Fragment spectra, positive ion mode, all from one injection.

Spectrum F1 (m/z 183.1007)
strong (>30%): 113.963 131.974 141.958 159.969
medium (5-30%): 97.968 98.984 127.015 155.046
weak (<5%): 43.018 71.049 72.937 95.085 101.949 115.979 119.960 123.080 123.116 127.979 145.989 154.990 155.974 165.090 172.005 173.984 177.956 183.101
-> Tentative composition C10H15O3+. The call may need more than this one scan. Some main peaks are unassigned, so the spectrum may be mixed. Elutes at 15.8 min.

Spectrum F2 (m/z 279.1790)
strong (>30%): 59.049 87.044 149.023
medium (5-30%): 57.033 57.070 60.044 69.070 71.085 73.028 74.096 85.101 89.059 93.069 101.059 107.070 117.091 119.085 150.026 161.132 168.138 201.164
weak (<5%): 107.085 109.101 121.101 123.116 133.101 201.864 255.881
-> Ion formula C13H27O6+; adduct and structure open. (p = 0.91). Elutes at 15.6 min.
Peaks:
- 57.033 = C3H5O+
- 57.070 = C4H9+
- 59.049 = C3H7O+
- 69.070 = C5H9+
- 71.085 = C5H11+
- 73.028 = C3H5O2+
- 85.101 = C6H13+
- 87.044 = C4H7O2+
- 89.059 = C4H9O2+
- 93.069 = C7H9+
- 101.059 = C5H9O2+
- 107.070 = C4H11O3+
- 107.085 = C8H11+
- 109.101 = C8H13+
- 117.091 = C6H13O2+
- 119.085 = C9H11+
- 121.101 = C9H13+
- 133.101 = C10H13+
- 161.132 = C12H17+

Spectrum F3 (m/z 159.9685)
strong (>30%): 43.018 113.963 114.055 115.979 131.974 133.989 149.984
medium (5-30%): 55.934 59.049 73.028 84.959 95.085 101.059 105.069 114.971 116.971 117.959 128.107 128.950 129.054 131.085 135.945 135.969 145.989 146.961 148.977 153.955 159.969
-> Likely iron adduct ion: FeC3H6NO3+. (p = 0.97). Elutes at 15.8 min.

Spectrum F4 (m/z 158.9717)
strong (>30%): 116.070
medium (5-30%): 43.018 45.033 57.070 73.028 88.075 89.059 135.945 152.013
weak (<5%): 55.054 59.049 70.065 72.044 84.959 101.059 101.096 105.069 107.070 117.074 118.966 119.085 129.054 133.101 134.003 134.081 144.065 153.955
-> Not annotated. Elutes at 15.6 min.

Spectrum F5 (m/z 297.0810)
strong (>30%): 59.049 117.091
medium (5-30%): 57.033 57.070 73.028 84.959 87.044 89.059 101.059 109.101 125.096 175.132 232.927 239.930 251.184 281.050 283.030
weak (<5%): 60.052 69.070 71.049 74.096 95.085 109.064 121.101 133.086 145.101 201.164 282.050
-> Low-mass fragments fit 101.059 C5H9O2+, 89.059 C4H9O2+, 87.044 C4H7O2+, 73.028 C3H5O2+, 59.049 C3H7O+, 57.070 C4H9+, 57.033 C3H5O+. Elutes at 15.7 min.

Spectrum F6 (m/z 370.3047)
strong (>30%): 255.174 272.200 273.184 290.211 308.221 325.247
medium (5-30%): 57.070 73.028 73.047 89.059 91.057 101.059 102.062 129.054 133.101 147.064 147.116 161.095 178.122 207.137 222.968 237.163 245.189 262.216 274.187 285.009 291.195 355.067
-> Precursor loses C2H7N to 325.247. Low-mass fragments fit 161.095 C11H13O+, 147.116 C11H15+, 147.064 C6H11O4+, 133.101 C10H13+, 129.054 C6H9O3+, 101.059 C5H9O2+, 89.059 C4H9O2+, 73.028 C3H5O2+, 57.070 C4H9+. Elutes at 15.7 min.

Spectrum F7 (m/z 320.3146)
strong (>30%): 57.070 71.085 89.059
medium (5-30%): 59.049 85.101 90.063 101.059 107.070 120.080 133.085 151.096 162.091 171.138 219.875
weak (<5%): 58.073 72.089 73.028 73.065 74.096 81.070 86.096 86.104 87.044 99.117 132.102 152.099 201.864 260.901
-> Tentative composition C18H42NO3+. (p = 0.70). Elutes at 15.8 min.
Peaks:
- 57.070 = C4H9+
- 59.049 = C3H7O+
- 71.085 = C5H11+
- 73.028 = C3H5O2+
- 85.101 = C6H13+
- 87.044 = C4H7O2+
- 101.059 = C5H9O2+
- 107.070 = C4H11O3+
- 171.138 = C10H19O2+
Chance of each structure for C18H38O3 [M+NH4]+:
- 2-(2-tetradecoxyethoxy)ethanol, CCCCCCCCCCCCCCOCCOCCO, p=23%
- other, p=77%

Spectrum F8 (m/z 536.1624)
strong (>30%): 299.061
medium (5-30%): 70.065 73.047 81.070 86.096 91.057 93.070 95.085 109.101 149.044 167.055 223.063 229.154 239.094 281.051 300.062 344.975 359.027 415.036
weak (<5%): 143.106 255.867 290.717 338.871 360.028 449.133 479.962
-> Low-mass fragments fit 149.044 C5H9O5+, 109.101 C8H13+, 95.085 C7H11+, 93.070 C7H9+, 86.096 C5H12N+, 81.070 C6H9+, 70.065 C4H8N+. Elutes at 15.9 min.

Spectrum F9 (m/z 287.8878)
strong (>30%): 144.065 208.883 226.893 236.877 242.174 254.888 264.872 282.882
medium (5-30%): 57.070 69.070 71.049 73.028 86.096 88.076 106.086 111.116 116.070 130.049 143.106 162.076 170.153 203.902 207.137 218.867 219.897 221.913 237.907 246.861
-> Low-mass fragments fit 86.096 C5H12N+, 73.028 C3H5O2+, 71.049 C4H7O+, 69.070 C5H9+, 57.070 C4H9+. Elutes at 15.9 min.

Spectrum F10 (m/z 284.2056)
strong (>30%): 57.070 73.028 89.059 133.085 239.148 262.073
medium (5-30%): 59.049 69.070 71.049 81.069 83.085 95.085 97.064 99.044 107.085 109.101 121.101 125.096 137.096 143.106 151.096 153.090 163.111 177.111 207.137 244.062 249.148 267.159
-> Ion C12H30NO6+, likely [M+NH4]+ of C12H26O6; structure open. A better scan would help confirm this. (p = 0.80). Elutes at 15.8 min.
Peaks:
- 57.070 = C4H9+
- 59.049 = C3H7O+
- 69.070 = C5H9+
- 71.049 = C4H7O+
- 73.028 = C3H5O2+
- 81.069 = C6H9+
- 83.085 = C6H11+
- 89.059 = C4H9O2+
- 95.085 = C7H11+
- 97.064 = C6H9O+
- 99.044 = C5H7O2+
- 107.085 = C8H11+
- 109.101 = C8H13+
- 121.101 = C9H13+
- 125.096 = C8H13O+
- 133.085 = C6H13O3+
- 137.096 = C9H13O+
- 143.106 = C8H15O2+
- 151.096 = C6H15O4+
- 153.090 = C9H13O2+
- 239.148 = C10H23O6+ (C2H7N lost)

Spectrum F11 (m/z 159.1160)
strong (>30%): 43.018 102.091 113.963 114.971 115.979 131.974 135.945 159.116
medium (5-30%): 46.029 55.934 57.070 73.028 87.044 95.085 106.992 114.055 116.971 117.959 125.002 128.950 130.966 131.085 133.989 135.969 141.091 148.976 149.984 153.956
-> Tentative composition C12H15+. Another ion of the same compound would help confirm this. Some main peaks are unassigned, so the spectrum may be mixed. Elutes at 15.9 min.

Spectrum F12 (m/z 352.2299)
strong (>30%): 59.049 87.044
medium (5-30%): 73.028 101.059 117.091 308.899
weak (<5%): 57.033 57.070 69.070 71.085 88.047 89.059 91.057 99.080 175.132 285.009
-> Ion C16H34NO7+, likely [M+NH4]+ of C16H30O7; structure open. (p = 0.76). Elutes at 15.8 min.
Peaks:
- 57.070 = C4H9+
- 59.049 = C3H7O+
- 73.028 = C3H5O2+
- 87.044 = C4H7O2+
- 101.059 = C5H9O2+
- 117.091 = C6H13O2+
- 175.132 = C9H19O3+

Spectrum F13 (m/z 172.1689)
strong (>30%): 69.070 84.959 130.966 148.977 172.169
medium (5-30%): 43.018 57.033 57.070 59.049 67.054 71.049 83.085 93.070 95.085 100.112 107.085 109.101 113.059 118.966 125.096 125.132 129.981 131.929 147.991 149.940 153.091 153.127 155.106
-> Ion formula C10H22NO+; adduct and structure open. Elutes at 15.7 min.

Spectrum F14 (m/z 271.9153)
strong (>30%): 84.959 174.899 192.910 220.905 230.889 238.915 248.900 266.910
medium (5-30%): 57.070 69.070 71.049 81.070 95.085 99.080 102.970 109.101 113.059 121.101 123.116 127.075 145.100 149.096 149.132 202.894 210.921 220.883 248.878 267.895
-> Low-mass fragments fit 71.049 C4H7O+, 69.070 C5H9+, 57.070 C4H9+. Elutes at 15.8 min.

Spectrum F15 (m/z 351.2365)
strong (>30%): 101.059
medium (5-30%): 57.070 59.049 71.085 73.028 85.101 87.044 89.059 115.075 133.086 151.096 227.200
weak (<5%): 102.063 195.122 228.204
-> Ion C17H35O7+, likely [M+H]+ of C17H34O7; structure open. (p = 0.89). Elutes at 15.9 min.
Peaks:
- 57.070 = C4H9+
- 59.049 = C3H7O+
- 71.085 = C5H11+
- 73.028 = C3H5O2+
- 85.101 = C6H13+
- 87.044 = C4H7O2+
- 89.059 = C4H9O2+
- 101.059 = C5H9O2+
- 115.075 = C6H11O2+
- 133.086 = C6H13O3+
- 151.096 = C6H15O4+
- 227.200 = C14H27O2+

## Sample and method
Organism or sample type: Archangium primigenium
MS platform: Orbitrap Fusion
Method: Orbitrap Fusion
Data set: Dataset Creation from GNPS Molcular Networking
